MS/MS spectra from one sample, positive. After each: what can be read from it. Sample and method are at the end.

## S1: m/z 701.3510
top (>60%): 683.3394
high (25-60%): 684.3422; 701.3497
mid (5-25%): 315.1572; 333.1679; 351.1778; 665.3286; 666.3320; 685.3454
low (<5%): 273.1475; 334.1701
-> Tentative composition C36H54NaO12+. Confidence 0.79.
Peak assignments: 315.1572: C17H24NaO4+ | 333.1679: C17H26NaO5+ | 351.1778: C17H28NaO6+ | 683.3394: C36H52NaO11+ | 701.3497: C36H54NaO12+ (precursor)

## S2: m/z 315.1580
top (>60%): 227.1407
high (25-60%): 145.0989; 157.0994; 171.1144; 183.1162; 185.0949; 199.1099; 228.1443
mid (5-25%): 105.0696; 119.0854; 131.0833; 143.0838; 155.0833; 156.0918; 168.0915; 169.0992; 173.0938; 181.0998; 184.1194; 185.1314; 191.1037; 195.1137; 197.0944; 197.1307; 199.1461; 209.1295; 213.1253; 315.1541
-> Ion formula C19H23O4+; adduct and structure open. This ion alone may not settle the call. Much of the strong signal is not assigned to this ion.

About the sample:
Organism listed for the study: Fungus from Brazilian amazon
Acquired on: Xevo G2-S QTof
Study design: Metabolomic profiling of fungal isolates from the Brazilian Amazon. Each run is a different isolate extract, with no designed comparison between conditions.
Setting: Brazilian Amazon
Method: Xevo G2-S QTof
Data set: Metabolomic of Fungus from Brazilian amazon
